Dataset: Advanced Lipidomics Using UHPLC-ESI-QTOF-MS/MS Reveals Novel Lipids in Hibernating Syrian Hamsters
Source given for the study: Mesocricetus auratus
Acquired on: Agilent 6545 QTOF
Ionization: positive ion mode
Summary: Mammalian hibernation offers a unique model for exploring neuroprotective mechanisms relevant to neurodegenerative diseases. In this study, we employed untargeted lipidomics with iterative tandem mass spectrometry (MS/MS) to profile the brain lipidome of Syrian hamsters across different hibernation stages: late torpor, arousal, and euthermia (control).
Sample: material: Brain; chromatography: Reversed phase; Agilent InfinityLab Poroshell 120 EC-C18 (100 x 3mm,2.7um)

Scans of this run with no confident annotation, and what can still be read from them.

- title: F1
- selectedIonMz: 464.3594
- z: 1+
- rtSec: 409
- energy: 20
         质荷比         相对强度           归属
    171.1378          100  C10H19O2+
     57.0700           20      C4H9+
     43.0191           20
    188.9659            9
    191.1752            7
     59.0594            7
    128.9498            5
    159.0371            3
    382.9254            3
Assignment: Tentative composition C24H50NO7+. The call may need more than this one scan.
Chance of each structure for C24H46O7 [M+NH4]+: Tetraethylene glycol di(2-ethylhexanoate), CCCCC(CC)C(=O)OCCOCCOCCOCCOC(=O)C(CC)CCCC, p=48% | 2-[2-[2-(2-octanoyloxyethoxy)ethoxy]ethoxy]ethyl octanoate, CCCCCCCC(=O)OCCOCCOCCOCCOC(=O)CCCCCCC, p=3% | not listed, p=49%

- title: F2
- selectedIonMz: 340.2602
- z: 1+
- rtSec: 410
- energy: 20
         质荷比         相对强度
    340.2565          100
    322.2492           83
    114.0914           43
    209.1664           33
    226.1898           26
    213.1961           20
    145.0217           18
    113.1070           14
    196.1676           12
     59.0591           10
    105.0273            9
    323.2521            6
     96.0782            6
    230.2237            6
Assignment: Losses from the precursor: H2O to 322.2492. Low-mass fragments fit 114.0914 C6H12NO+, 113.1070 C6H13N2+.

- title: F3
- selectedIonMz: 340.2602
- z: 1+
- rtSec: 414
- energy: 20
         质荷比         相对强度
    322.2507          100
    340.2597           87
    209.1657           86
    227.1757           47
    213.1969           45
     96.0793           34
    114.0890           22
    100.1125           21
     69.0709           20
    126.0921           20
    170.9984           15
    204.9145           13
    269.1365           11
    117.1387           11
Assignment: Tentative composition C18H34N3O3+. The call may need more than this one scan.

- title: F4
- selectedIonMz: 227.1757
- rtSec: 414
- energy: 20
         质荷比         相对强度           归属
    100.1128          100    C6H14N+
     55.0543           59      C4H7+
     96.0822           38
     70.0649           16     C4H8N+
     62.9795           12
     64.9785           11
    209.1625            9
Assignment: Tentative composition C12H23N2O2+. This scan alone may not settle the call.

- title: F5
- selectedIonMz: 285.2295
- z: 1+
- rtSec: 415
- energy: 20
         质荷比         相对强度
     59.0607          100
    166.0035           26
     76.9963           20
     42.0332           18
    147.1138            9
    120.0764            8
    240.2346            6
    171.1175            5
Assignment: Ranked ion formulas (unconfirmed): C14H29N4O2+ (score 0.16, explains 50%). Low-mass fragments fit 59.0607 C2H7N2+, 42.0332 C2H4N+.

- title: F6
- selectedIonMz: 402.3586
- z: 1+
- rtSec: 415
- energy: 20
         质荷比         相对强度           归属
    283.2633          100  C18H35O2+
     59.0617           18
    402.3610           15 C23H48NO4+ (precursor)
    103.0359           14
     45.0348           13
    139.0046            9
    261.0940            8
    177.1135            7
    157.0130            5
    225.1246            5
    190.9398            5
    284.2675            5
     57.0695            4      C4H9+
    185.0775            4
Assignment: Tentative composition C23H48NO4+. The call may need more than this one scan.
Chance of each structure for C23H48NO4 [M]+: 2-hexadecanoyloxyethyl-bis(2-hydroxyethyl)-methylazanium, CCCCCCCCCCCCCCCC(=O)OCC[N+](C)(CCO)CCO, p=43% | not listed, p=57%

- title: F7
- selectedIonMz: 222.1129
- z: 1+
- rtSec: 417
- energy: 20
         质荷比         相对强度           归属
    119.0482          100     C8H7O+
     58.0655           76     C3H8N+
    135.0423           54
    118.0405           40    C8H6O+•
     91.0546           37      C7H7+
    178.1214           18
     59.0731           16
    107.0484           13     C7H7O+
     90.0448           11
    163.0386           11    C9H7O3+
     99.0897           10
     56.0501           10     C3H6N+
    131.0863           10    C10H11+
     46.0663            9
Assignment: The ion is C12H16NO3+. This scan alone may not settle the call.

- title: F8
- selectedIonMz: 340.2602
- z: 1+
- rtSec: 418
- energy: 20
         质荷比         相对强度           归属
    340.2581          100 C18H34N3O3+ (precursor)
    322.2498           98 C18H32N3O2+
    100.1104           55
    227.1738           50
    209.1651           41 C12H21N2O+
    114.0923           38
    200.2014           24  C12H26NO+
    213.1950           22 C12H25N2O+
     96.0815           17    C6H10N+
    119.0462           13
    113.1069           10   C6H13N2+
     91.0521            9
    160.9723            8
    110.0593            5    C6H8NO+
Assignment: Tentative composition C18H34N3O3+. The call may need more than this one scan.
Chance of each structure for C18H33N3O3 [M+H]+: O=C1CCCCCNC(=O)CCCCCNC(=O)CCCCCN1, p=43% | not listed, p=57%

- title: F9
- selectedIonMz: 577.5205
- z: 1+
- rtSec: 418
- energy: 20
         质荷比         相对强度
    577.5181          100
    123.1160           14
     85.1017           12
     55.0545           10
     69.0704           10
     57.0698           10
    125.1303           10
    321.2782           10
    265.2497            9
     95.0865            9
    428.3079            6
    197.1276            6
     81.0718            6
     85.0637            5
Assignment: The ion is C37H69O4+.

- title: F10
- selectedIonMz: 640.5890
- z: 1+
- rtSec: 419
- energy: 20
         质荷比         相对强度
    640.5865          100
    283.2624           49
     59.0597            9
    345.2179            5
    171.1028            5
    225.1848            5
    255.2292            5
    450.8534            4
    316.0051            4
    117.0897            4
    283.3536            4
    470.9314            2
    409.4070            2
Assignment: Ranked ion formulas (unconfirmed): C39H78NO5+ (score 0.36, explains 33%). Low-mass fragments fit 59.0597 C2H7N2+.

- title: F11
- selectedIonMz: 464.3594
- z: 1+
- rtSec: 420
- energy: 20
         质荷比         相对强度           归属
    171.1381          100  C10H19O2+
     57.0700           16      C4H9+
     89.0588           13
    190.9405            8
     59.0608            6
    262.9848            5
Assignment: [M+NH4]+ of C24H46O7; best candidate, uncertain: Tetraethylene glycol di(2-ethylhexanoate), CCCCC(CC)C(=O)OCCOCCOCCOCCOC(=O)C(CC)CCCC. This scan alone may not settle the call.
Chance of each structure for C24H46O7 [M+NH4]+: Tetraethylene glycol di(2-ethylhexanoate), CCCCC(CC)C(=O)OCCOCCOCCOCCOC(=O)C(CC)CCCC, p=59% | 2-[2-[2-(2-octanoyloxyethoxy)ethoxy]ethoxy]ethyl octanoate, CCCCCCCC(=O)OCCOCCOCCOCCOC(=O)CCCCCCC, p=3% | CC(C)CCCCC(=O)OCCOCCOCCOCCOC(=O)CCCCC(C)C, p=3% | not listed, p=35%

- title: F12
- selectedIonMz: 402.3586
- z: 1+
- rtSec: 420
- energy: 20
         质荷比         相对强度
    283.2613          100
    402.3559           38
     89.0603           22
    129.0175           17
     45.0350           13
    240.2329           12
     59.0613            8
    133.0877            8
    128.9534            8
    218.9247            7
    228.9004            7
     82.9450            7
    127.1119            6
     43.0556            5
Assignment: Tentative composition C23H48NO4+. The call may need more than this one scan.

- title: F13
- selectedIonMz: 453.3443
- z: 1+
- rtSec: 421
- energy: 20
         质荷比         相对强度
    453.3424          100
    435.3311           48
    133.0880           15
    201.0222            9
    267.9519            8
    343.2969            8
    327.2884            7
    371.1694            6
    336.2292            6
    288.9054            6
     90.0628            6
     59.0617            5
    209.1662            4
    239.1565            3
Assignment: Ranked ion formulas (unconfirmed): C24H45N4O4+ (score 0.76, explains 52%). The first would be C24H44N4O4 as [M+H]+. Under C24H45N4O4+: fragment formulas: 435.3311 C24H43N4O3+, 327.2884 C20H39O3+. Losses from the precursor: H2O to 435.3311.

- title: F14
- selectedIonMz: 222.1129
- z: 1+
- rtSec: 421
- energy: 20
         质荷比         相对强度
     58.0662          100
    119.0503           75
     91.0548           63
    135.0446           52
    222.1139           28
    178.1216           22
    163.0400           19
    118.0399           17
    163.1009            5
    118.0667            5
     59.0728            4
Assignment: Tentative composition C12H16NO3+. The call may need more than this one scan.

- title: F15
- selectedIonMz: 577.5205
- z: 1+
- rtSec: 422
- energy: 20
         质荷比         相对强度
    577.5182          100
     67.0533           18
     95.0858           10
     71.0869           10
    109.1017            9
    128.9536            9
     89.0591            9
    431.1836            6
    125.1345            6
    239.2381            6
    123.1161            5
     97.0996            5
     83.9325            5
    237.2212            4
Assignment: The ion is C37H69O4+.

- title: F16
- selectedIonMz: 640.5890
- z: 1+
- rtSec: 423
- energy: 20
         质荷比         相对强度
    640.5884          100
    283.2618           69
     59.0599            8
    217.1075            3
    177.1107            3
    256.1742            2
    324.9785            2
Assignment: Ranked ion formulas (unconfirmed): C39H78NO5+ (score 0.77, explains 45%). Under C39H78NO5+: assigned ions: 283.2618 C18H35O2+, 217.1075 C10H17O5+.

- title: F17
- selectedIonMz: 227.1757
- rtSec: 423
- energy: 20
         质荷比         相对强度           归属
    100.1125          100    C6H14N+
    109.0735           45
     57.0444           36    C2H5N2+
     69.0704           33      C5H9+
     97.0682           29
    117.1431            3
Assignment: Tentative composition C12H23N2O2+.

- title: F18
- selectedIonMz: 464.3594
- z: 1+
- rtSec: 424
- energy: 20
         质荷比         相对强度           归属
    171.1377          100  C10H19O2+
     57.0703           54      C4H9+
     59.0615           16
    195.1221           10   C8H19O5+
    213.0101            9
    282.9093            7
    127.1130            7
    404.3310            4
    105.0701            4      C8H9+
Assignment: Likely Tetraethylene glycol di(2-ethylhexanoate), CCCCC(CC)C(=O)OCCOCCOCCOCCOC(=O)C(CC)CCCC or a close isomer (C24H46O7, [M+NH4]+).
Chance of each structure for C24H46O7 [M+NH4]+: Tetraethylene glycol di(2-ethylhexanoate), CCCCC(CC)C(=O)OCCOCCOCCOCCOC(=O)C(CC)CCCC, p=36% | 2-[2-[2-(2-octanoyloxyethoxy)ethoxy]ethoxy]ethyl octanoate, CCCCCCCC(=O)OCCOCCOCCOCCOC(=O)CCCCCCC, p=4% | CC(C)CCCCC(=O)OCCOCCOCCOCCOC(=O)CCCCC(C)C, p=3% | CCCCCCCC(=O)OCCOCCOCCOCCOC(=O)C(CC)CCCC, p=3% | not listed, p=54%

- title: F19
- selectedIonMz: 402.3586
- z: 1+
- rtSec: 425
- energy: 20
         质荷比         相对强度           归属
    283.2626          100  C18H35O2+
    402.3595           33 C23H48NO4+ (precursor)
     59.0602           19
    185.0785           18
    366.3170            6
    284.2664            6
    228.8837            5
    135.0802            5    C9H11O+
     97.0997            4
    323.1205            3
    384.3535            3
Assignment: Tentative composition C23H48NO4+. The call may need more than this one scan.
Chance of each structure for C23H48NO4 [M]+: 2-hexadecanoyloxyethyl-bis(2-hydroxyethyl)-methylazanium, CCCCCCCCCCCCCCCC(=O)OCC[N+](C)(CCO)CCO, p=43% | not listed, p=57%

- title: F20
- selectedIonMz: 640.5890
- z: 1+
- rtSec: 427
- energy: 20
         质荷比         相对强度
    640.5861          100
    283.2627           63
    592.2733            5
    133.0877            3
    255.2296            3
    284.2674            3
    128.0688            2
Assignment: Ranked ion formulas (unconfirmed): C39H78NO5+ (score 0.57, explains 41%).

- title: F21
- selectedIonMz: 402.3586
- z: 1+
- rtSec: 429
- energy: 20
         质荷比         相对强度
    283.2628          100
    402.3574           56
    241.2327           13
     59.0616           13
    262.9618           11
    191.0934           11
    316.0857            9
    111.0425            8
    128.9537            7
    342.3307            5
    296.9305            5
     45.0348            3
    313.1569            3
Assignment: Ranked ion formulas (unconfirmed): C23H48NO4+ (score 0.21, explains 29%).

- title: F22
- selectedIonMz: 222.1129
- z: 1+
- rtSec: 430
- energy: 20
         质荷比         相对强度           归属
    119.0496          100     C8H7O+
    135.0451           65
     58.0649           61     C3H8N+
    118.0427           31
     91.0552           29
    178.1210           20
    107.0481           20     C7H7O+
    163.0385           12    C9H7O3+
     59.0723           10
    119.0852            7     C9H11+
     87.0437            7    C4H7O2+
    118.0245            6
    222.1151            5
Assignment: The ion is C12H16NO3+. This scan alone may not settle the call.

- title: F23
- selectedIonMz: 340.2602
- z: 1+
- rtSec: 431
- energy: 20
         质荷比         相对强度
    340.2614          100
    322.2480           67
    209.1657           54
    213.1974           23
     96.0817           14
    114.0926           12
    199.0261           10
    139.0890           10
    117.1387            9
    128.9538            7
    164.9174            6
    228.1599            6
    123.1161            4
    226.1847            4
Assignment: Losses from the precursor: H2O to 322.2480. Low-mass fragments fit 117.1387 C6H17N2+.

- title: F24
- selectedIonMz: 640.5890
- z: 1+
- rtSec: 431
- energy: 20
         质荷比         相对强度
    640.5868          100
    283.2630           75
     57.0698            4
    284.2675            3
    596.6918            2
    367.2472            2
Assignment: Ranked ion formulas (unconfirmed): C39H78NO5+ (score 0.52, explains 43%). Under C39H78NO5+: main product ions: 283.2630 C18H35O2+, 57.0698 C4H9+.

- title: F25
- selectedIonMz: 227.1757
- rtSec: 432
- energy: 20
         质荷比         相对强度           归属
    100.1118          100    C6H14N+
    227.1756           36 C12H23N2O2+ (precursor)
    114.0920           19   C6H12NO+
     96.0782           18
    191.1560           15
     64.9782           14
    209.1659           13
     69.0675           10
    214.8294            6
     88.9782            6
Assignment: Tentative composition C12H23N2O2+. This scan alone may not settle the call.

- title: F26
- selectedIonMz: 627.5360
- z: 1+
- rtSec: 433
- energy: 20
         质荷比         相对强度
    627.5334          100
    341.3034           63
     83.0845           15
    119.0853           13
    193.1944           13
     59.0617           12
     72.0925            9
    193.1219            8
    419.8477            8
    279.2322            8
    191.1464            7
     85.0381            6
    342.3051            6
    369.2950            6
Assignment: Ranked ion formulas (unconfirmed): C41H71O4+ (score 0.55, explains 42%). The first would be C41H70O4 as [M+H]+. Under C41H71O4+: fragment formulas: 341.3034 C21H41O3+, 279.2322 C18H31O2+, 193.1944 C14H25+, 193.1219 C12H17O2+, 119.0853 C9H11+, 83.0845 C6H11+.

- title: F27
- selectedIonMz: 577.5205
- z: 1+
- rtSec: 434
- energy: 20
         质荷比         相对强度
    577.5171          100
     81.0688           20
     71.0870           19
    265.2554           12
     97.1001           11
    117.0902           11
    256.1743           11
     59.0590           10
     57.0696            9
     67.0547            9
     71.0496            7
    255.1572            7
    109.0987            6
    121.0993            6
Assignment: The ion is C37H69O4+.

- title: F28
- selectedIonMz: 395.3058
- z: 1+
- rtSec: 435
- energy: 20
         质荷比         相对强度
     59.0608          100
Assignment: Ranked ion formulas (unconfirmed): C26H39N2O+ (score 0.08, explains 59%). Low-mass fragments fit 59.0608 C2H7N2+.

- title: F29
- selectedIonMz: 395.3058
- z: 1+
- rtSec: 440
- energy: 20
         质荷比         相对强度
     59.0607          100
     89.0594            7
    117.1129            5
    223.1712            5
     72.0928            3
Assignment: Ranked ion formulas (unconfirmed): C26H39N2O+ (score 0.15, explains 48%). Low-mass fragments fit 117.1129 C4H13N4+, 89.0594 C4H9O2+, 59.0607 C2H7N2+.
